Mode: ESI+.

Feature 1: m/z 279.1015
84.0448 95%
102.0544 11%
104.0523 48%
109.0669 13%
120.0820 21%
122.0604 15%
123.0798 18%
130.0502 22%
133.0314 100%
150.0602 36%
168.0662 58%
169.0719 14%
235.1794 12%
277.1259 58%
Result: Likely gamma-Glutamylmethionine, CSCCC(NC(=O)CCC(N)C(=O)O)C(=O)O (C10H18N2O5S, [M+H]+). Class: Carboxylic acids and derivatives. Estimated probability 0.72. Elutes at 27 s.
Possible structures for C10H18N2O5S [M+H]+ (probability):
- gamma-Glutamylmethionine, CSCCC(NC(=O)CCC(N)C(=O)O)C(=O)O (72%)
- not listed (28%)
Annotated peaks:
- 84.0448 = C4H6NO+
- 102.0544 = C4H8NO2+ from *CCC(N)C(=O)O
- 104.0523 = C4H10NS+
- 120.0820 = C8H10N+
- 122.0604 = C7H8NO+
- 123.0798 = C8H11O+
- 130.0502 = C5H8NO3+ from *C(=O)CCC(N)C(=O)O
- 133.0314 = C5H9O2S+ from *C(CCSC)C(=O)O
- 168.0662 = C8H10NO3+

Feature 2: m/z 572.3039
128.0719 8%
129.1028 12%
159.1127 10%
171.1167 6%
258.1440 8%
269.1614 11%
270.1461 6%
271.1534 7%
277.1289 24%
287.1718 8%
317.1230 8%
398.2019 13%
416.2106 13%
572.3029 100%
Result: No confident formula. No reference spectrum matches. Elutes at 28 s.

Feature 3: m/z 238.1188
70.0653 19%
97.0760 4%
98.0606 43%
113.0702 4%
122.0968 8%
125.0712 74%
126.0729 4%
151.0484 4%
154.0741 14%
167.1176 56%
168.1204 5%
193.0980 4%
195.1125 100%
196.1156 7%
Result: Tentative composition C11H16N3O3+. Estimated probability 0.68. Elutes at 29 s.
Annotated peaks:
- 70.0653 = C4H8N+
- 98.0606 = C5H8NO+
- 122.0968 = C8H12N+
- 125.0712 = C6H9N2O+
- 167.1176 = C9H15N2O+ loss of C2HNO2
- 195.1125 = C10H15N2O2+ loss of HNCO

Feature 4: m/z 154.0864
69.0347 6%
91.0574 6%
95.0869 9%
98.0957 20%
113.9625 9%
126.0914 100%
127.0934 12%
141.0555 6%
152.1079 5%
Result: Likely Levetiracetam acid, CCC(C(=O)O)N1CCCC1=O (C8H13NO3, [M+H-H2O]+). Estimated probability 0.81. Elutes at 56 s.
Possible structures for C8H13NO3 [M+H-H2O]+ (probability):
- Levetiracetam acid, CCC(C(=O)O)N1CCCC1=O (81%)
- not listed (19%)
Annotated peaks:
- 69.0347 = C4H5O+ loss of C4H7NO
- 95.0869 = C7H11+ loss of CHNO2
- 98.0957 = C6H12N+ loss of C2O2
- 126.0914 = C7H12NO+ loss of CO

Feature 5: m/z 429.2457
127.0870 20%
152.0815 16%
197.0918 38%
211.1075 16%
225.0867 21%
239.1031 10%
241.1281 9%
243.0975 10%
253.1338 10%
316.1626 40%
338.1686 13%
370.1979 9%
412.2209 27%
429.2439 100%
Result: Precursor loses NH3 to 412.2209. Tentative formulas, best first: C21H34N4NaO4+ (score 0.09, explains 100%). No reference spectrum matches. Elutes at 71 s.

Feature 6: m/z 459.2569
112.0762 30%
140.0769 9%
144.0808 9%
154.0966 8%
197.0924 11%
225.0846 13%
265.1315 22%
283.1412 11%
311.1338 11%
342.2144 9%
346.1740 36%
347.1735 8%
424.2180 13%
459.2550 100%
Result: Precursor loses H2O + NH3 to 424.2180. Tentative formulas, best first: C24H35N4O5+ (score 0.15, explains 92%). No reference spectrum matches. Elutes at 75 s.

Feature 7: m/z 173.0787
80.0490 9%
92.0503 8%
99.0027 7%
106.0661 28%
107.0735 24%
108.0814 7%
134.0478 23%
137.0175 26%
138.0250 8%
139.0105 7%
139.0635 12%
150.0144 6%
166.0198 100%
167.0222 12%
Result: Tentative composition C6H14NaO4+. The call may need more than this one scan. Some main peaks are unassigned, so the spectrum may be mixed. Elutes at 162 s.

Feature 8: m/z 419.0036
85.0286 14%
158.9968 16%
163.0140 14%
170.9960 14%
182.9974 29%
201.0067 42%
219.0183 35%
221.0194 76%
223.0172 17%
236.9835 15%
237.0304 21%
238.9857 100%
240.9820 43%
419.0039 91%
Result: [M+Na]+ of C12H19Cl3O8; probably Sucralose, OCC1OC(OC2(CCl)OC(CCl)C(O)C2O)C(O)C(O)C1Cl or a near isomer. Estimated probability 0.83. Elutes at 176 s.
Possible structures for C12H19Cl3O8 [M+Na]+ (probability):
- Sucralose, OCC1OC(OC2(CCl)OC(CCl)C(O)C2O)C(O)C(O)C1Cl (31%)
- OC1C(CCl)OC(OC2(CCl)OC(CCl)C(O)C2O)C(O)C1O (18%)
- OCC1OC(CCl)(OC2OC(CCl)C(Cl)C(O)C2O)C(O)C1O (12%)
- OCC1(OC2OC(CCl)C(Cl)C(O)C2O)OC(CCl)C(O)C1O (11%)
- CC1(OC2OC(CO)C(Cl)C(O)C2O)OC(C(Cl)Cl)C(O)C1O (8%)
- not listed (20%)
Annotated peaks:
- 85.0286 = C4H5O2+
- 223.0172 = C11H8ClO3+
- 240.9820 = C11H7Cl2O2+
- 419.0039 = precursor

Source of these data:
Organism or sample type: Homo sapiens
Mass spectrometer: maXis
Preparation in this study: Dry fecal swabs extracted with 90% ethanol, resuspended in 50% methanol; internal standards sulfonamides; C18 reverse-phase UHPLC, Bruker maXis Impact HD, positive ESI.
Sample: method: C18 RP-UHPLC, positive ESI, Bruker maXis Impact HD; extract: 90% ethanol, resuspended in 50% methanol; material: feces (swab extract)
Data set: feeding study
